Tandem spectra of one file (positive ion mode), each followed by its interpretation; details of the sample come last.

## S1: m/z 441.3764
m/z: 107.0880; abundance: 0.17 / m/z: 109.1020; abundance: 0.42; ann: C8H13+ / m/z: 119.0873; abundance: 0.18; ann: C9H11+ / m/z: 121.1023; abundance: 0.35; ann: C9H13+ / m/z: 123.1188; abundance: 0.20; ann: C9H15+ / m/z: 133.1023; abundance: 0.31; ann: C10H13+ / m/z: 135.1173; abundance: 0.28; ann: C10H15+ / m/z: 145.1017; abundance: 0.20; ann: C11H13+ / m/z: 147.1184; abundance: 0.29; ann: C11H15+ / m/z: 149.1338; abundance: 0.25; ann: C11H17+ / m/z: 161.1363; abundance: 0.13 / m/z: 163.1521; abundance: 0.17 / m/z: 173.1351; abundance: 0.16 / m/z: 175.1139; abundance: 0.13; ann: C12H15O+ / m/z: 175.1500; abundance: 0.22; ann: C13H19+ / m/z: 187.1499; abundance: 0.16; ann: C14H19+ / m/z: 189.1655; abundance: 0.17; ann: C14H21+ / m/z: 191.1098; abundance: 0.17 / m/z: 201.1642; abundance: 0.17; ann: C15H21+ / m/z: 205.1986; abundance: 0.18 / m/z: 287.2036; abundance: 0.13; ann: C19H27O2+ / m/z: 405.3563; abundance: 0.23; ann: C30H45+ (2 H2O lost) / m/z: 409.3518; abundance: 0.17; ann: C29H45O+ (CH4O lost) / m/z: 423.3699; abundance: 0.24 / m/z: 427.3622; abundance: 0.16; ann: C29H47O2+ (CH2 lost) / m/z: 438.5081; abundance: 1.00 / m/z: 439.3231; abundance: 0.46 / m/z: 439.5127; abundance: 0.48
Assignment: C30H49O2+; most likely C30H48O2 as [M+H]+. No structure assigned. A better scan would help confirm this. Confidence 0.76. Eluted at 8.3 min.

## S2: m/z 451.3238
m/z: 95.0857; abundance: 0.06; ann: C7H11+ / m/z: 97.1041; abundance: 0.05 / m/z: 121.0992; abundance: 0.04 / m/z: 135.1184; abundance: 0.07; ann: C10H15+ / m/z: 143.0717; abundance: 0.04; ann: C7H11O3+ / m/z: 147.1171; abundance: 0.08; ann: C11H15+ / m/z: 163.1149; abundance: 0.04 / m/z: 163.1517; abundance: 0.04 / m/z: 201.1637; abundance: 0.04; ann: C15H21+ / m/z: 219.1776; abundance: 0.05 / m/z: 283.2660; abundance: 0.24; ann: C18H35O2+ / m/z: 284.2672; abundance: 0.05 / m/z: 394.3618; abundance: 0.05 / m/z: 407.2985; abundance: 0.04; ann: C28H39O2+ (C2H4O lost) / m/z: 407.3339; abundance: 0.13; ann: C29H43O+ (CO2 lost) / m/z: 433.3162; abundance: 0.05 / m/z: 435.3324; abundance: 0.11 / m/z: 437.3502; abundance: 0.07 / m/z: 449.3196; abundance: 0.10 / m/z: 451.3249; abundance: 1.00
Assignment: Best ion formula, uncertain: C30H43O3+. A better scan would help confirm this. Confidence 0.70. Eluted at 8.4 min.

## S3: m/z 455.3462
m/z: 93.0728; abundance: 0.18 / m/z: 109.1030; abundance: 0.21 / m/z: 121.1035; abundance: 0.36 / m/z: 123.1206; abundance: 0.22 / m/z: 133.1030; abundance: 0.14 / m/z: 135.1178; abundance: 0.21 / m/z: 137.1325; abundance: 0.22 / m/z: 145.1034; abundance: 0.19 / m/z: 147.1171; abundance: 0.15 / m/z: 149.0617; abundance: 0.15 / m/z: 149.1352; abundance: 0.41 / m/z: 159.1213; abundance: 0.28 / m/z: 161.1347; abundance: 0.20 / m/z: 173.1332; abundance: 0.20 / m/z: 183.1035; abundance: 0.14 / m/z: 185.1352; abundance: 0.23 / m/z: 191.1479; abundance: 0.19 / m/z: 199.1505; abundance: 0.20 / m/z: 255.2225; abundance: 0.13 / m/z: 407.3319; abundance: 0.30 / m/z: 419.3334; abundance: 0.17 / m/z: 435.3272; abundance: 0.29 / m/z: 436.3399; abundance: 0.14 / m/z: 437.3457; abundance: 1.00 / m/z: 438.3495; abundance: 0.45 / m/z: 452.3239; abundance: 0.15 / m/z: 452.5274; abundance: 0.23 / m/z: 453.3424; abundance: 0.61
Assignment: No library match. No formula scored well. Fragments with one fitting formula: 135.1178 C10H15+, 109.1030 C8H13+. Eluted at 8.5 min.

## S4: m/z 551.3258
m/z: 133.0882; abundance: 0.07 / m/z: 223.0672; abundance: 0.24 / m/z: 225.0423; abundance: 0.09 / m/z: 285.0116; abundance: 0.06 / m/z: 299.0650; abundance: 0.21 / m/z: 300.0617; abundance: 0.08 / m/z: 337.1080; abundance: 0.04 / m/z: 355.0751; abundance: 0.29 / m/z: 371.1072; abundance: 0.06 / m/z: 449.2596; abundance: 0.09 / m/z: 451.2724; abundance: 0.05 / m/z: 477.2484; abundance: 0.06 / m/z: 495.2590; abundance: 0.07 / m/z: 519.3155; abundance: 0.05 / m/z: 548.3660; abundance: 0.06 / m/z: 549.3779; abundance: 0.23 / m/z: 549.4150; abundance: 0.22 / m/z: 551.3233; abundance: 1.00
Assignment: Best ion formula, uncertain: C33H44FN2O4+. A better scan would help confirm this. Eluted at 8.5 min.

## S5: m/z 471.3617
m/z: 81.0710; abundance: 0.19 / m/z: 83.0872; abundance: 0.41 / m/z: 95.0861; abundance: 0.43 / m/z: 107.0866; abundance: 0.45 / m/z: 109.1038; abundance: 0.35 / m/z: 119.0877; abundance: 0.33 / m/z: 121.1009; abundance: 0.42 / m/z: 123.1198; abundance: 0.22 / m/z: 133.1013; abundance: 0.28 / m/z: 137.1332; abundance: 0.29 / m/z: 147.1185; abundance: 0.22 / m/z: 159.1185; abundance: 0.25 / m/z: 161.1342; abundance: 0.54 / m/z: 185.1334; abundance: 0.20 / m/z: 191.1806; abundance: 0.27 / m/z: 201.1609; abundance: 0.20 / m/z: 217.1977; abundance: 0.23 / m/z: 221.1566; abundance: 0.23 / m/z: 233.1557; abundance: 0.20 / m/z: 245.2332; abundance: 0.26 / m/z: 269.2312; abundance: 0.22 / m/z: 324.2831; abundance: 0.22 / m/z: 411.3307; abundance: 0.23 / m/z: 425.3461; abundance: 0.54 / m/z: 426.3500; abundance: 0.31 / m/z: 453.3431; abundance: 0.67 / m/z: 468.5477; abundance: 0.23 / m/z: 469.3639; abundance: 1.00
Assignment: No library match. No formula scored well. Fragments with one fitting formula: 137.1332 C10H17+, 107.0866 C8H11+, 83.0872 C6H11+, 81.0710 C6H9+. Eluted at 8.5 min.

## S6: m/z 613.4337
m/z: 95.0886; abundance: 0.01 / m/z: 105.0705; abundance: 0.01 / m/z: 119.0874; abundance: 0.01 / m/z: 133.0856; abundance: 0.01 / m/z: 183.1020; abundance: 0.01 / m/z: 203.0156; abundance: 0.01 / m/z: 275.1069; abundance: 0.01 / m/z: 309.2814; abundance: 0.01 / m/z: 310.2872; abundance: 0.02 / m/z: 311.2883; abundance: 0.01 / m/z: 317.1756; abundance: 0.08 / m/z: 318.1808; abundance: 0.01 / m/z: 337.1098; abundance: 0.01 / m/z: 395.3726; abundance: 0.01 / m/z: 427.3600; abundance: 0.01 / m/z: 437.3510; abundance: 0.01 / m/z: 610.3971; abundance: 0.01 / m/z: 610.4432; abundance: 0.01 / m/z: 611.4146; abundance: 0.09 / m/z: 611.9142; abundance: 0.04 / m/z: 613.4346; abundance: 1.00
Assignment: Best ion formula, uncertain: C32H62NaO9+. Another ion of the same compound would help confirm this. Eluted at 8.5 min.

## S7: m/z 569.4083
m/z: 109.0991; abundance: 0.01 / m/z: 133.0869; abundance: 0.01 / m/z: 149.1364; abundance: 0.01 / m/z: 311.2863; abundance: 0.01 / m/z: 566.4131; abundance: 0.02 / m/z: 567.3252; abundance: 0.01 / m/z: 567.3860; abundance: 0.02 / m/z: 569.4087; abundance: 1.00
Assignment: Best ion formula, uncertain: C30H58NaO8+. Another ion of the same compound would help confirm this. Eluted at 8.6 min.

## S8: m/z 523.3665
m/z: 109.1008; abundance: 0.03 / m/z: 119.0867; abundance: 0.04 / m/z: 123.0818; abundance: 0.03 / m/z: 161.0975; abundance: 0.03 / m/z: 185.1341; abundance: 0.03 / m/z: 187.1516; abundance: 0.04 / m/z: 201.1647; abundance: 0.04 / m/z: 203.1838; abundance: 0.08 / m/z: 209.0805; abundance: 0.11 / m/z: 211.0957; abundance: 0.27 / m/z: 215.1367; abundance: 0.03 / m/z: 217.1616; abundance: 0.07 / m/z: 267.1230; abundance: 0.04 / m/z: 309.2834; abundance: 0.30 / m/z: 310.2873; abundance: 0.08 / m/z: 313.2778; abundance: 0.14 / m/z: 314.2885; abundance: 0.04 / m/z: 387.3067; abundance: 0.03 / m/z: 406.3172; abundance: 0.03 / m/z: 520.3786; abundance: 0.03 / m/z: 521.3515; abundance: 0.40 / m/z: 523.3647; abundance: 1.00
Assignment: Best ion formula, uncertain: C28H52NaO7+. A better scan would help confirm this. Eluted at 8.6 min.

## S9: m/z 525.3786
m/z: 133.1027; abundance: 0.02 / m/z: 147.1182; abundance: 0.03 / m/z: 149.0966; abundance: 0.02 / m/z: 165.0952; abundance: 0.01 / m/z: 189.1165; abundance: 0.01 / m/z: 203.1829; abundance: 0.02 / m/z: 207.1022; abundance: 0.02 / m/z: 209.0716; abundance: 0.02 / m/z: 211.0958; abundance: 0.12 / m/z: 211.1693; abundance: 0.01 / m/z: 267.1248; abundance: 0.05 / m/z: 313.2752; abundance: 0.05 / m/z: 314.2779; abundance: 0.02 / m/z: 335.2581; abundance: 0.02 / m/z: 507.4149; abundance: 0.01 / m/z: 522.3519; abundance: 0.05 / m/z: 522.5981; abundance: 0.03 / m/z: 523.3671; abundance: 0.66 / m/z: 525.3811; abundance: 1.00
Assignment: C28H54NaO7+; most likely C28H54O7 as [M+Na]+. No structure assigned. Eluted at 8.6 min.

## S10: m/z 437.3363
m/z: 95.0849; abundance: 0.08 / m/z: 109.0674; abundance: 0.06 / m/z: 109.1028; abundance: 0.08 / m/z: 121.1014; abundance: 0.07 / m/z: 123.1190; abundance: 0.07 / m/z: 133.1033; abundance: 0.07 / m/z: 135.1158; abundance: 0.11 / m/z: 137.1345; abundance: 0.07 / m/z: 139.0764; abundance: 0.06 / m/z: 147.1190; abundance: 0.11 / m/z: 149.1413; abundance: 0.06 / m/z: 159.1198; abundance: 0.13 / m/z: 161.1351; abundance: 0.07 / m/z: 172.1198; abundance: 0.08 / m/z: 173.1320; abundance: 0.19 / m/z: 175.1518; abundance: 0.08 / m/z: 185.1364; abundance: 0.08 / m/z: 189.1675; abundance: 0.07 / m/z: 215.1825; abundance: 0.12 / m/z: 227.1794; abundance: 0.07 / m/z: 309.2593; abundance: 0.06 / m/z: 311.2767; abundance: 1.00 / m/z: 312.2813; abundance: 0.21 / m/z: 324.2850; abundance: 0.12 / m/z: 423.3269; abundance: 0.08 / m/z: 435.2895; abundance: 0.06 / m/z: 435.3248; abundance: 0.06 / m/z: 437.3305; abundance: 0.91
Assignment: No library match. No formula scored well. Fragments with one fitting formula: 149.1413 C5H17N4O+, 137.1345 C10H17+, 109.1028 C8H13+. Eluted at 8.6 min.

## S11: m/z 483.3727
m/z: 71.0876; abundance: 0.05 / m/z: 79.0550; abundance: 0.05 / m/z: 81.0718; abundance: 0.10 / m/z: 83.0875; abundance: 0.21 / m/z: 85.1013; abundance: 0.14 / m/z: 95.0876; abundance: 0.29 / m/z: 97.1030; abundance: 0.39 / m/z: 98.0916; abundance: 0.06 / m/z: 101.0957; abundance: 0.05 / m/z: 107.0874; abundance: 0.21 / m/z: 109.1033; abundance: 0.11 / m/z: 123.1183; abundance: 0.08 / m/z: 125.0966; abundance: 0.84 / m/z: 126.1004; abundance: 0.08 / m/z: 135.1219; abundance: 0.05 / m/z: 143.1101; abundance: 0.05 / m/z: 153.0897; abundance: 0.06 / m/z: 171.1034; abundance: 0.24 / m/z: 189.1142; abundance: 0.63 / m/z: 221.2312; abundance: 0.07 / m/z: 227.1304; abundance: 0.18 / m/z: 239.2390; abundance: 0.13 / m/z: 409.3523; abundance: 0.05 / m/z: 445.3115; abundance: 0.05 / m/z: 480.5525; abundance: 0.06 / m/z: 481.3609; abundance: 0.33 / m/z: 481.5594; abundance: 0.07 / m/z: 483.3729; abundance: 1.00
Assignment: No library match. Ranked ion formulas (unconfirmed): C28H51O6+ (74% of fragment height). Fragments with one fitting formula: 123.1183 C9H15+, 107.0874 C8H11+, 97.1030 C7H13+, 95.0876 C7H11+, 85.1013 C6H13+, 83.0875 C6H11+, 81.0718 C6H9+, 79.0550 C6H7+. Eluted at 8.6 min.

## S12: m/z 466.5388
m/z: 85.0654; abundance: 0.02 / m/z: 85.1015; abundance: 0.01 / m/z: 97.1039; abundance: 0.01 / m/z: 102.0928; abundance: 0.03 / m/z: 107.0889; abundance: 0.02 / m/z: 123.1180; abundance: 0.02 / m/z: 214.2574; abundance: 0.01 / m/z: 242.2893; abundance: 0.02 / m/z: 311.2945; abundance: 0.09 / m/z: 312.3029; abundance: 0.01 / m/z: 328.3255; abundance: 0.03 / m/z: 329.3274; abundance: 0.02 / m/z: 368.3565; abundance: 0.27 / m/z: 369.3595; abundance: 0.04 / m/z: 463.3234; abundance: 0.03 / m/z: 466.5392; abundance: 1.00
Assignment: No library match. No formula scored well. Fragments with one fitting formula: 123.1180 C9H15+, 85.1015 C6H13+. Eluted at 8.7 min.

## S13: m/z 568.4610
m/z: 81.0706; abundance: 0.02 / m/z: 102.0932; abundance: 0.06; ann: C5H12NO+ / m/z: 123.1177; abundance: 0.19; ann: C9H15+ / m/z: 135.1189; abundance: 0.02 / m/z: 311.2967; abundance: 0.26; ann: C20H39O2+ / m/z: 312.3001; abundance: 0.05 / m/z: 328.3203; abundance: 0.03 / m/z: 368.2845; abundance: 0.02 / m/z: 368.3556; abundance: 1.00; ann: C23H46NO2+ / m/z: 369.3598; abundance: 0.24 / m/z: 370.3641; abundance: 0.04 / m/z: 394.3723; abundance: 0.05; ann: C25H48NO2+ / m/z: 395.3690; abundance: 0.03 / m/z: 565.4020; abundance: 0.02 / m/z: 566.3765; abundance: 0.02 / m/z: 568.4609; abundance: 0.34; ann: C33H62NO6+ (precursor)
Assignment: C33H62NO6+; most likely C33H61NO6 as [M+H]+. No structure assigned. Confidence 0.88. Eluted at 8.7 min.
Candidates for C33H61NO6 [M+H]+, with the chance of each: CCCCCCCCCCCCCCCCCC(=O)OCCN1C(C)(C)CC(OC(=O)CCC(=O)O)CC1(C)C (in silico): 0.22 | something else: 0.78

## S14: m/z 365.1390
m/z: 81.0717; abundance: 0.27; ann: C6H9+ / m/z: 91.0553; abundance: 0.12; ann: C7H7+ / m/z: 95.0858; abundance: 0.26; ann: C7H11+ / m/z: 105.0716; abundance: 0.34; ann: C8H9+ / m/z: 107.0863; abundance: 0.19; ann: C8H11+ / m/z: 109.1013; abundance: 0.31; ann: C8H13+ / m/z: 117.0706; abundance: 0.19; ann: C9H9+ / m/z: 119.0869; abundance: 0.17; ann: C9H11+ / m/z: 121.1027; abundance: 0.10; ann: C9H13+ / m/z: 123.1185; abundance: 0.09 / m/z: 131.0865; abundance: 0.31; ann: C10H11+ / m/z: 133.1020; abundance: 0.39; ann: C10H13+ / m/z: 135.1171; abundance: 0.09; ann: C10H15+ / m/z: 143.0858; abundance: 0.10; ann: C11H11+ / m/z: 145.1026; abundance: 0.90; ann: C11H13+ / m/z: 147.1180; abundance: 0.31; ann: C11H15+ / m/z: 157.1025; abundance: 0.34; ann: C12H13+ / m/z: 159.1183; abundance: 0.80; ann: C12H15+ / m/z: 160.1228; abundance: 0.10 / m/z: 161.1327; abundance: 0.19 / m/z: 173.1342; abundance: 0.28 / m/z: 185.1318; abundance: 0.12; ann: C14H17+ / m/z: 187.1504; abundance: 0.11 / m/z: 199.1499; abundance: 0.15 / m/z: 213.1673; abundance: 0.11 / m/z: 243.1024; abundance: 0.14; ann: C15H15O3+ / m/z: 255.2166; abundance: 0.11 / m/z: 365.1396; abundance: 1.00; ann: C22H21O5+ (precursor)
Assignment: Best ion formula, uncertain: C22H21O5+. Confidence 0.64. Eluted at 8.8 min.

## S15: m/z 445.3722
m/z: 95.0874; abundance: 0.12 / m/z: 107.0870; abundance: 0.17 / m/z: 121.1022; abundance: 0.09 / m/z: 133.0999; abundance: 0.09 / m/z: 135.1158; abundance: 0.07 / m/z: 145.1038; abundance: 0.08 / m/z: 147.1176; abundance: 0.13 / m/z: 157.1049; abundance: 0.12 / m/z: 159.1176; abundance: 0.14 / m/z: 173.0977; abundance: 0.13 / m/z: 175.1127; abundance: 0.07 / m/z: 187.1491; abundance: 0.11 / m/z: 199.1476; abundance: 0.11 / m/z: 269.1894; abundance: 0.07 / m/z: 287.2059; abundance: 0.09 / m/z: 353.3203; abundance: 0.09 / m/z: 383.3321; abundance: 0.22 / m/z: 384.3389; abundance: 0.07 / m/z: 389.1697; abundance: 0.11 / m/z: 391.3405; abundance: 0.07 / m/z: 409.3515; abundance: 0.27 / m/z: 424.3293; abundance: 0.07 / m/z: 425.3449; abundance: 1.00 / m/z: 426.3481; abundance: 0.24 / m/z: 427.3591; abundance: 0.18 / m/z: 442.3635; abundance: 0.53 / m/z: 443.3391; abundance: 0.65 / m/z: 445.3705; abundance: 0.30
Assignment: Best ion formula, uncertain: C29H49O3+. A better scan would help confirm this. Eluted at 8.9 min.

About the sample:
Species: Homo sapiens
Acquired on: maXis
Preparation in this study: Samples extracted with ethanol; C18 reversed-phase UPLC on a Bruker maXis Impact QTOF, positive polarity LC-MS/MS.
Clinical group: healthy late preterm infant
Material: oral cavity swab
Method: C18 RP-UPLC maXis Impact positive mode
